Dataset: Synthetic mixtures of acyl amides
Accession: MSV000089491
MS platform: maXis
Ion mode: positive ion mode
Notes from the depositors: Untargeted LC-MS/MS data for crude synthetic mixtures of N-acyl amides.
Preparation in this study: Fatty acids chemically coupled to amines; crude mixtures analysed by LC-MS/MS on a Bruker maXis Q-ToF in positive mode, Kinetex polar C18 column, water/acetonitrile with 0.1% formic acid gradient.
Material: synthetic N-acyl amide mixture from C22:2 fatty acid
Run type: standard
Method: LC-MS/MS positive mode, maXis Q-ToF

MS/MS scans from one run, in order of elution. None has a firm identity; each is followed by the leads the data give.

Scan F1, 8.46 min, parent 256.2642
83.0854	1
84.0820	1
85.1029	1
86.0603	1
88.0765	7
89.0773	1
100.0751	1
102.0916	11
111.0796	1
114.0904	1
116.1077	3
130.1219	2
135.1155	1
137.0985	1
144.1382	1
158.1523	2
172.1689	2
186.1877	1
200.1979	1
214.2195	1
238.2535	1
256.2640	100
Tentatively amylamine-C11:0, CCCCCCCCCCC(=O)NCCCCC or a related isomer (C16H33NO, [M+H]+). Likely class: Fatty Acyls. This scan alone may not settle the call. (p = 0.69).
Annotated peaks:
  83.0854 = C6H11+
  86.0603 = C4H8NO+
  88.0765 = C4H10NO+
  100.0751 = C5H10NO+
  102.0916 = C5H12NO+
  116.1077 = C6H14NO+
  130.1219 = C7H16NO+
  144.1382 = C8H18NO+
  172.1689 = C10H22NO+
  238.2535 = C16H32N+
  256.2640 = C16H34NO+ precursor

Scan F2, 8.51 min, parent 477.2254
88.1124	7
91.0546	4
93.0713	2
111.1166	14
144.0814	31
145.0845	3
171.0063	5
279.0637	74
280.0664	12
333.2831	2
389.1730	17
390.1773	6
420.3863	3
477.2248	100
Best ion formula, uncertain: C27H34NaO6+. The call may need more than this one scan. (p = 0.56).
Possible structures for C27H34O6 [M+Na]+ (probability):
  CC(C)C(=O)OCC(C)(C)C(OC(=O)c1ccccc1C(=O)OCc1ccccc1)C(C)C 0.27
  CCCC(=O)OCC(C)(C)C(OC(=O)c1ccccc1C(=O)OCc1ccccc1)C(C)C 0.03
  CC(C)C(=O)OC(C)(C)CC(C)(C)COC(=O)c1ccccc1C(=O)OCc1ccccc1 0.03
  not listed 0.67
Annotated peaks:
  91.0546 = C7H7+
  111.1166 = C8H15+
  279.0637 = C15H12NaO4+
  389.1730 = C23H26NaO4+
  477.2248 = C27H34NaO6+ precursor

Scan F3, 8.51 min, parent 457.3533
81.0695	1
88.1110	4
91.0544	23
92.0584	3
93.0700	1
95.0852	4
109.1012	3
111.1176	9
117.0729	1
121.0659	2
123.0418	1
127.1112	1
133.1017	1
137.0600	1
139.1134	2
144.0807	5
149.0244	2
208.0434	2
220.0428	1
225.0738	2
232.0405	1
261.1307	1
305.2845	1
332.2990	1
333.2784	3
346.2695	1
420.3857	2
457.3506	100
Fragments with one fitting formula: 133.1017 C10H13+, 111.1176 C8H15+, 109.1012 C8H13+, 95.0852 C7H11+, 93.0700 C7H9+, 91.0544 C7H7+. Commonly read as 91.0544 (benzyl or tropylium), though other structures fit.

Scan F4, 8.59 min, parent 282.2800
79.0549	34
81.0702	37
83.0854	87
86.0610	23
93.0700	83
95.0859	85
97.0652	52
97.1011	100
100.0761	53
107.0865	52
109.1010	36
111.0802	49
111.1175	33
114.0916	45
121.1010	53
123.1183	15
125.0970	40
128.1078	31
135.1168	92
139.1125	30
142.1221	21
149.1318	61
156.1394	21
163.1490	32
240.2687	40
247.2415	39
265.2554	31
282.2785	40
A weak lead: FA 18:1 amide, C18H35NO, [M+H]+. (p = 0.52).
Annotated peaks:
  79.0549 = C6H7+
  81.0702 = C6H9+
  83.0854 = C6H11+
  86.0610 = C4H8NO+
  93.0700 = C7H9+
  95.0859 = C7H11+
  97.0652 = C6H9O+
  97.1011 = C7H13+
  100.0761 = C5H10NO+
  107.0865 = C8H11+
  109.1010 = C8H13+
  111.0802 = C7H11O+
  111.1175 = C8H15+
  114.0916 = C6H12NO+
  121.1010 = C9H13+
  125.0970 = C8H13O+
  128.1078 = C7H14NO+
  135.1168 = C10H15+
  139.1125 = C9H15O+
  142.1221 = C8H16NO+
  149.1318 = C11H17+
  156.1394 = C9H18NO+
  240.2687 = C16H34N+
  247.2415 = C18H31+
  282.2785 = C18H36NO+ precursor

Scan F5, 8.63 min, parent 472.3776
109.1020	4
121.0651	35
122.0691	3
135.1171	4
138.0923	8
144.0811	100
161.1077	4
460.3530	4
Best ion formula, uncertain: C28H51NNaO3+. Another ion of the same compound would help confirm this. (p = 0.70).
Annotated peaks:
  121.0651 = C8H9O+
  138.0923 = C8H12NO+

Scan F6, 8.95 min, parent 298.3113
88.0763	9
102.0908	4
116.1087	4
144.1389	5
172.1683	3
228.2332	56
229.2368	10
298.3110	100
Ion C19H40NO+, likely [M+H]+ of C19H39NO; structure open. Likely class: Fatty Acyls. (p = 0.99).
Possible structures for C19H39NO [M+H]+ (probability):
  amylamine-C14:0, CCCCCCCCCCCCCC(=O)NCCCCC 0.18
  CCCCCCCCCCCCCC(=O)NCC(C)CC (in silico) 0.10
  3-methylbutan-1-amine tetradecanoyl chloride, CCCCCCCCCCCCCC(=O)NCCC(C)C 0.04
  not listed 0.68
Annotated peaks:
  88.0763 = C4H10NO+
  102.0908 = C5H12NO+
  144.1389 = C8H18NO+
  228.2332 = C14H30NO+
  298.3110 = C19H40NO+ precursor

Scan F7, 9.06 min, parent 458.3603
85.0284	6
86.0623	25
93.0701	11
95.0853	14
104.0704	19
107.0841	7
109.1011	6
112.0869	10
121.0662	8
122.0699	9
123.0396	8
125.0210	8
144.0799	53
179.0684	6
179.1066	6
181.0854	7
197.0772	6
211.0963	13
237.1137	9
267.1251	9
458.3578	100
Fragments with one fitting formula: 112.0869 C5H10N3+, 109.1011 C8H13+, 104.0704 C4H10NO2+, 95.0853 C7H11+, 93.0701 C7H9+, 85.0284 C4H5O2+.

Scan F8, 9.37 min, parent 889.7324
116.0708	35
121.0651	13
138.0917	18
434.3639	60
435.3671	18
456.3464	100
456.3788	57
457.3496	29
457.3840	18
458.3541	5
Fragments with one fitting formula: 138.0917 C8H12NO+, 121.0651 C8H9O+, 116.0708 C5H10NO2+.
